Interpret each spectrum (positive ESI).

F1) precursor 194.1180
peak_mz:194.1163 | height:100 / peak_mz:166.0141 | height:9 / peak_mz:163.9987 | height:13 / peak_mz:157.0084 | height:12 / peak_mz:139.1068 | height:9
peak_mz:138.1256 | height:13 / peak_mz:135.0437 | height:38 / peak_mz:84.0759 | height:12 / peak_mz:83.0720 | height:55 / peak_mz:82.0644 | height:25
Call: Tentative composition C11H16NO2+. Eluted at 309 s.
Peak assignments: 82.0644 = C5H8N+; 135.0437 = C8H7O2+ loss of C3H9N; 194.1163 = precursor

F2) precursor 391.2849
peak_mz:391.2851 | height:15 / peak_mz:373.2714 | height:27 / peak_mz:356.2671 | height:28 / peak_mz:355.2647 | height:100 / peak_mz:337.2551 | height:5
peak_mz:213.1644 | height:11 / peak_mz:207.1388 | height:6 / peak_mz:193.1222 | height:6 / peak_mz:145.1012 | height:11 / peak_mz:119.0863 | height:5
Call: The ion is C24H39O4+. This scan alone may not settle the call. Eluted at 318 s.

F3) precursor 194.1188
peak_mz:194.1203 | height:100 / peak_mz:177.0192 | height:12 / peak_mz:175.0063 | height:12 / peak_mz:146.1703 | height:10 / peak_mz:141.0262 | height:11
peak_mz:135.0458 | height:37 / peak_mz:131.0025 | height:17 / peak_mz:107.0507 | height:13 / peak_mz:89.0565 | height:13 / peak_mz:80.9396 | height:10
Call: Neutral losses: C3H9N to 135.0458. Eluted at 352 s.

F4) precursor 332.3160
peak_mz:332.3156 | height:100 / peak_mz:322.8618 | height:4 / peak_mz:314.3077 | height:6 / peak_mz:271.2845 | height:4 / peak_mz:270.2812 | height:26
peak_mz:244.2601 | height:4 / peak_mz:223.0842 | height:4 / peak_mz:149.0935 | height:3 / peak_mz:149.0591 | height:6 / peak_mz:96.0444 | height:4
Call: Tentative composition C19H42NO3+. This scan alone may not settle the call. Eluted at 352 s.

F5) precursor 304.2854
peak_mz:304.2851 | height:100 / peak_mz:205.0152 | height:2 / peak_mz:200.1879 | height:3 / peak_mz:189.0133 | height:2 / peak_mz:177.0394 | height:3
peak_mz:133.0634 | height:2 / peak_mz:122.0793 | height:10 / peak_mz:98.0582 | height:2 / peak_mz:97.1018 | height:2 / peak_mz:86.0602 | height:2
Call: Tentative composition C17H38NO3+. This scan alone may not settle the call. Eluted at 341 s.

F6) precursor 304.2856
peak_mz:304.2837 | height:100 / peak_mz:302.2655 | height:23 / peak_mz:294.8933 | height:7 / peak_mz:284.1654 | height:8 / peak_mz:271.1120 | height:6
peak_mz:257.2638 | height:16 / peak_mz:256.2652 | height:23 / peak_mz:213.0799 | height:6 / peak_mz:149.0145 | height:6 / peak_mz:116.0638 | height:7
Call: Tentative composition C17H38NO3+. This scan alone may not settle the call. Eluted at 358 s.

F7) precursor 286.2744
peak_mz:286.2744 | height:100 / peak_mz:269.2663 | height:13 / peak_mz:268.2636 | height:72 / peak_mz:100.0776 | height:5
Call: Ion C17H36NO2+, likely [M+H]+ of C17H35NO2; structure open. This scan alone may not settle the call. Eluted at 359 s.
Peak assignments: 268.2636 = C17H34NO+ loss of H2O; 286.2744 = precursor
Structure candidates for C17H35NO2 [M+H]+, most likely first: 0.09 3-dehydro-15-methylhexadecasphinganine, CC(C)CCCCCCCCCCCC(=O)C(N)CO; 0.03 3-hydroxy-N-methylhexadecanamide, CCCCCCCCCCCCCC(O)CC(=O)NC; 0.88 something else

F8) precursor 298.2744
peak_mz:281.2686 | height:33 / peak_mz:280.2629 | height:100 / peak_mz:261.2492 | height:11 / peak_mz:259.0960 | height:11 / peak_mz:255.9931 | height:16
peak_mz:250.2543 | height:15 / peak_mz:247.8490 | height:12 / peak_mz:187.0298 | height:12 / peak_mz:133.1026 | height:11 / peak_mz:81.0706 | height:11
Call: The ion is C18H36NO2+. Eluted at 360 s.

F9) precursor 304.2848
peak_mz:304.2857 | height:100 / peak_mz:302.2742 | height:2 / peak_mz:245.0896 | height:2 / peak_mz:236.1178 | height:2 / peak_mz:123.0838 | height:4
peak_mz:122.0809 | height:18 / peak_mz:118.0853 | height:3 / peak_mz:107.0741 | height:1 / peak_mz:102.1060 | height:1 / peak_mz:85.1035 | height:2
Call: Tentative composition C17H38NO3+. Eluted at 345 s.
Peak assignments: 118.0853 = C5H12NO2+; 122.0809 = C4H12NO3+; 304.2857 = precursor

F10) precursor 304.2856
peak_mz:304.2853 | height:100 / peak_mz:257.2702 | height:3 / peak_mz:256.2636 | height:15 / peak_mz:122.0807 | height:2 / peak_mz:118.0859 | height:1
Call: [M+H]+ of C17H37NO3; a weak lead is N,N-bis(2-hydroxyethyl)tridecan-1-amine oxide, CCCCCCCCCCCCC[N+]([O-])(CCO)CCO or something close to it. Class: Organonitrogen compounds. Eluted at 355 s.
Peak assignments: 118.0859 = C5H12NO2+; 122.0807 = C4H12NO3+; 256.2636 = C16H34NO+ loss of CH4O2; 304.2853 = precursor
Structure candidates for C17H37NO3 [M+H]+, most likely first: 0.40 N,N-bis(2-hydroxyethyl)tridecan-1-amine oxide, CCCCCCCCCCCCC[N+]([O-])(CCO)CCO; 0.60 something else

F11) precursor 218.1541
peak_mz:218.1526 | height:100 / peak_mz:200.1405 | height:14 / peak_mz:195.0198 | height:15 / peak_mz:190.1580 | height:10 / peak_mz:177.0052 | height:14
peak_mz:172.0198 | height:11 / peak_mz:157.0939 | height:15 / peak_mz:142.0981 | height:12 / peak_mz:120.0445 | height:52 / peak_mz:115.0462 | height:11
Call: Ion C14H20NO+, likely [M+H]+ of C14H19NO; structure open. Eluted at 348 s.

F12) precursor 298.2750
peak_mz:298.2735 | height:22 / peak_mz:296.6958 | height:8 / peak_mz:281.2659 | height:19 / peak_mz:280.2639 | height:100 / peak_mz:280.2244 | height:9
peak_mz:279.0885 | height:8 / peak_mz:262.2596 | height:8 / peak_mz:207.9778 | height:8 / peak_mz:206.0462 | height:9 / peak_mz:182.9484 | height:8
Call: Tentative composition C18H36NO2+. Eluted at 361 s.
Peak assignments: 280.2639 = C18H34NO+ loss of H2O; 298.2735 = precursor

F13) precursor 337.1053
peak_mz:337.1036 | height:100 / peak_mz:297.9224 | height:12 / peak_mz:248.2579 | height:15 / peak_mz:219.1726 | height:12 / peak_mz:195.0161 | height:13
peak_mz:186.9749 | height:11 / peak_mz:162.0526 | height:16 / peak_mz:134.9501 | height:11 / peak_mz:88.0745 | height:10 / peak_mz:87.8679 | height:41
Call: Tentative composition C18H18NaO5+. This scan alone may not settle the call. Eluted at 312 s.

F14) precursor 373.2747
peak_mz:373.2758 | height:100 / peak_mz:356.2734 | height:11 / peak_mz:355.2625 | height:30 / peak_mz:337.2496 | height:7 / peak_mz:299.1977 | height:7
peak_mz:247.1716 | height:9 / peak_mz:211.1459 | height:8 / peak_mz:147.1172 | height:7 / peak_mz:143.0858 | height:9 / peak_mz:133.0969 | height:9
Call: Low-mass fragments fit 147.1172 C11H15+, 143.0858 C11H11+, 133.0969 C5H13N2O2+. Eluted at 314 s.

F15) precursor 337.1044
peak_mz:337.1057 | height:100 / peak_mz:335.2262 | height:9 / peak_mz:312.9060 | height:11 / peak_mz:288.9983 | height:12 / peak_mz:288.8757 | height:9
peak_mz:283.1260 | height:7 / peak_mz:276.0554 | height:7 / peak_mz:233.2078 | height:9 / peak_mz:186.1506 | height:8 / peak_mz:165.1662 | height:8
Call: Tentative composition C18H18NaO5+. This scan alone may not settle the call. Eluted at 310 s.

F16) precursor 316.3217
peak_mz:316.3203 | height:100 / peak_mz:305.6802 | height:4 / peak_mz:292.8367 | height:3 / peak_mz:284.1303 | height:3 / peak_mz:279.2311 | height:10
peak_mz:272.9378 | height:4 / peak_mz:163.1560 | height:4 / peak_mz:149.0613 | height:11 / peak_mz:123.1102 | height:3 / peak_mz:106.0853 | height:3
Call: Tentative composition C19H42NO2+. This scan alone may not settle the call. Eluted at 374 s.

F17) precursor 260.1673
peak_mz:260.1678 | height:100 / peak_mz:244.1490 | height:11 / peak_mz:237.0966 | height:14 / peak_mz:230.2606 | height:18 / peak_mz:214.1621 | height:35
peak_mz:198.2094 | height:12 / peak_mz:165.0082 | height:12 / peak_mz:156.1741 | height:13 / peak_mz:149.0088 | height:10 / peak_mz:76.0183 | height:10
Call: Neutral losses: CH2O2 to 214.1621. Low-mass fragments fit 156.1741 C10H22N+. Eluted at 302 s.

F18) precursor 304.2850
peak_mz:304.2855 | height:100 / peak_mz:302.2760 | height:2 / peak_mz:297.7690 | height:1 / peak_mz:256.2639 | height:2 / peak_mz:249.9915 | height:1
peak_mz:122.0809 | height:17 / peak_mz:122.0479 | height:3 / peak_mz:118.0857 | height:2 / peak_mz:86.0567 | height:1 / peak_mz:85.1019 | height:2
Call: Ion C17H38NO3+, likely [M+H]+ of C17H37NO3; structure open. Eluted at 344 s.
Peak assignments: 85.1019 = C6H13+; 118.0857 = C5H12NO2+; 122.0809 = C4H12NO3+; 256.2639 = C16H34NO+ loss of CH4O2; 304.2855 = precursor

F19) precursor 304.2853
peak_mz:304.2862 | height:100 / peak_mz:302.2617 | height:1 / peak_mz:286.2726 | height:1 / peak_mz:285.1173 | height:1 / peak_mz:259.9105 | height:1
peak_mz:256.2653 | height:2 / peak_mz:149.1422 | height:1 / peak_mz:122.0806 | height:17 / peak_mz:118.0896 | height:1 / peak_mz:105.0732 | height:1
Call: Tentative composition C17H38NO3+. Eluted at 342 s.
Peak assignments: 122.0806 = C4H12NO3+; 304.2862 = precursor

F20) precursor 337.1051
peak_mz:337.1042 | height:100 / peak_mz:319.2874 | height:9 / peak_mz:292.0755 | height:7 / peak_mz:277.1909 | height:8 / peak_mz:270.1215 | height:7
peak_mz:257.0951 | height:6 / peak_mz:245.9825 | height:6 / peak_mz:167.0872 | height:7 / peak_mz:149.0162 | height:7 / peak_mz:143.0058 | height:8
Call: Tentative composition C18H18NaO5+. This scan alone may not settle the call. Eluted at 305 s.

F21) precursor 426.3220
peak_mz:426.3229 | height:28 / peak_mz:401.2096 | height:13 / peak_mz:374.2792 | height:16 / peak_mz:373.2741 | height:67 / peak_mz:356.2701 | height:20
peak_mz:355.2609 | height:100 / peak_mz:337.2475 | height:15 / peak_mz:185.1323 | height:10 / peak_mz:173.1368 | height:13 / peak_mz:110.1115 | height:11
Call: Ion C24H44NO5+, likely [M+NH4]+ of C24H40O5; structure open. Eluted at 320 s.

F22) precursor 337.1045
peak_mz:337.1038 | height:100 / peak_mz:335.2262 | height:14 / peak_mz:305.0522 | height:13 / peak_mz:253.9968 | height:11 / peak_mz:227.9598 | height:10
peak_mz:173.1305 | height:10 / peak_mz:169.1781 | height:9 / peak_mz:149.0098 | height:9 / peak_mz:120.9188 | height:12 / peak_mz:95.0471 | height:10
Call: Tentative composition C18H18NaO5+. This scan alone may not settle the call. Eluted at 305 s.

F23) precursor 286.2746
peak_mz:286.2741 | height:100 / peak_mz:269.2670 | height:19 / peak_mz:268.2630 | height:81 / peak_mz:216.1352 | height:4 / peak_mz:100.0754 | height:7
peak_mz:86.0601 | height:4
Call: Ion C17H36NO2+, likely [M+H]+ of C17H35NO2; structure open. This scan alone may not settle the call. Eluted at 356 s.
Peak assignments: 86.0601 = C4H8NO+; 100.0754 = C5H10NO+; 268.2630 = C17H34NO+ loss of H2O; 286.2741 = precursor
Structure candidates for C17H35NO2 [M+H]+, most likely first: 0.09 3-dehydro-15-methylhexadecasphinganine, CC(C)CCCCCCCCCCCC(=O)C(N)CO; 0.03 3-hydroxy-N-methylhexadecanamide, CCCCCCCCCCCCCC(O)CC(=O)NC; 0.88 something else

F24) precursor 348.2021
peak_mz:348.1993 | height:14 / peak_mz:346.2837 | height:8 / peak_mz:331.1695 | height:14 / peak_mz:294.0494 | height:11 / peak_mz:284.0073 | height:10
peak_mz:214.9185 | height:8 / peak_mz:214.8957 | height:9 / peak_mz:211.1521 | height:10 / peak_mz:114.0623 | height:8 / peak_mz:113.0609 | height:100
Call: Tentative composition C16H30NO7+. Eluted at 305 s.

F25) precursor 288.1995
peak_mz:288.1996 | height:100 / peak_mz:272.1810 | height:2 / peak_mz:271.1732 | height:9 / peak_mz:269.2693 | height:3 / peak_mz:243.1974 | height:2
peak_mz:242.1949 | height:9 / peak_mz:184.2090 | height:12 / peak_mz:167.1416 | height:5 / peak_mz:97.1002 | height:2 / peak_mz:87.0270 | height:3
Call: Tentative composition C15H30NO2S+. Eluted at 370 s.

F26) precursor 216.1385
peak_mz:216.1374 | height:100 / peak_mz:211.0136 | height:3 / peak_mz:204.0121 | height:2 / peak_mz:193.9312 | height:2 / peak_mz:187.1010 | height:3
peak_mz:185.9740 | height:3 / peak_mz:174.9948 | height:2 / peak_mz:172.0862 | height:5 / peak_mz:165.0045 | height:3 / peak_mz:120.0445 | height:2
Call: Tentative composition C14H18NO+. This scan alone may not settle the call. Eluted at 325 s.

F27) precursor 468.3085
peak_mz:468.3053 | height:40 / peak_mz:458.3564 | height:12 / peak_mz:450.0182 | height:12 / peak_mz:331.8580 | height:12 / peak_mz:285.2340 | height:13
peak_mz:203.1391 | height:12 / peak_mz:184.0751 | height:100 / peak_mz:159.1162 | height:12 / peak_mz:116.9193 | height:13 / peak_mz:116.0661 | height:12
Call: Tentative composition C22H47NO7P+. Class: Glycerophospholipids. Eluted at 373 s.
Peak assignments: 159.1162 = C12H15+; 184.0751 = C12H10NO+; 468.3053 = precursor

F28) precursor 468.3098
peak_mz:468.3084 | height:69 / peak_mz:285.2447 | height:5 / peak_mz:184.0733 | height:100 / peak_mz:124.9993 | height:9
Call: The ion is C22H47NO7P+. This scan alone may not settle the call. Eluted at 372 s.
Peak assignments: 124.9993 = C2H6O4P+; 184.0733 = C5H15NO4P+; 468.3084 = precursor

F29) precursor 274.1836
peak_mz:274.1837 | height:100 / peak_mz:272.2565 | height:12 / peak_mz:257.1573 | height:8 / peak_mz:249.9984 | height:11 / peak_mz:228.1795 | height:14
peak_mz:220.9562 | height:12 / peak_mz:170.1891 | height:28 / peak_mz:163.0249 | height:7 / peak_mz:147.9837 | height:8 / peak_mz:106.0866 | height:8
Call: Neutral losses: NH3 to 257.1573. Low-mass fragments fit 106.0866 C4H12NO2+. Eluted at 334 s.

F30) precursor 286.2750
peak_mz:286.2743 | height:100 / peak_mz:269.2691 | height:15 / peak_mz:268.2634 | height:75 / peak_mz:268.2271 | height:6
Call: Ion C17H36NO2+, likely [M+H]+ of C17H35NO2; structure open. This scan alone may not settle the call. Eluted at 360 s.
Peak assignments: 268.2634 = C17H34NO+ loss of H2O; 286.2743 = precursor
Structure candidates for C17H35NO2 [M+H]+, most likely first: 0.09 3-dehydro-15-methylhexadecasphinganine, CC(C)CCCCCCCCCCCC(=O)C(N)CO; 0.03 3-hydroxy-N-methylhexadecanamide, CCCCCCCCCCCCCC(O)CC(=O)NC; 0.88 something else

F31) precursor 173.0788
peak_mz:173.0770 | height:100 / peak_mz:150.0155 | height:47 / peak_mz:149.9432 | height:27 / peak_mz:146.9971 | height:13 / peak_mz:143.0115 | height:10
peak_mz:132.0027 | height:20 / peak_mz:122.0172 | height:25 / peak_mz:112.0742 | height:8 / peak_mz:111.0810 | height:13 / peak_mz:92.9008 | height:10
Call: Tentative composition C6H14NaO4+. The call may need more than this one scan. Some main peaks are unassigned, so the spectrum may be mixed. Eluted at 298 s.

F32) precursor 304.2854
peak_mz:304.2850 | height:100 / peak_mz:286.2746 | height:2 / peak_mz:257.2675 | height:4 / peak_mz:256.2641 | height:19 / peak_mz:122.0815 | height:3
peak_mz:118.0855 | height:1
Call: [M+H]+ of C17H37NO3; a weak lead is N,N-bis(2-hydroxyethyl)tridecan-1-amine oxide, CCCCCCCCCCCCC[N+]([O-])(CCO)CCO or something close to it. Class: Organonitrogen compounds. Eluted at 351 s.
Peak assignments: 118.0855 = C5H12NO2+; 122.0815 = C4H12NO3+; 256.2641 = C16H34NO+ loss of CH4O2; 286.2746 = C17H36NO2+ loss of H2O; 304.2850 = precursor
Structure candidates for C17H37NO3 [M+H]+, most likely first: 0.40 N,N-bis(2-hydroxyethyl)tridecan-1-amine oxide, CCCCCCCCCCCCC[N+]([O-])(CCO)CCO; 0.60 something else

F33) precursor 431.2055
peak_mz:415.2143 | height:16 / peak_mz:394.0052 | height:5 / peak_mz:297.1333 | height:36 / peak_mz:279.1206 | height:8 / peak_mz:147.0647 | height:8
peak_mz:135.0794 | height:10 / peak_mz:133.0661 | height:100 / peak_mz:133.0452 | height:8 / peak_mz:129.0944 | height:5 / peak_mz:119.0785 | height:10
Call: Tentative composition C24H31O7+. This scan alone may not settle the call. Eluted at 356 s.

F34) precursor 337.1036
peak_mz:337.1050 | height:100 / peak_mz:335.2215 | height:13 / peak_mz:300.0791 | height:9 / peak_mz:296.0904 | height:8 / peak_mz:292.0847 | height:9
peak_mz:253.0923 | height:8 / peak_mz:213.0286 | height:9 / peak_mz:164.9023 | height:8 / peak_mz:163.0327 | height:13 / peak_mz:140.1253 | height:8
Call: No confident match or formula. Eluted at 373 s.

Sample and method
Sample origin: Mus musculus
MS platform: Bruker impact HD (Q-TOF)
Preparation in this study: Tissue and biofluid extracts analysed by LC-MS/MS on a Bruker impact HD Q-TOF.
Sample: time: embryonic day 17.5; material: maternal small intestine; treatment: saline (vehicle control)
Dataset: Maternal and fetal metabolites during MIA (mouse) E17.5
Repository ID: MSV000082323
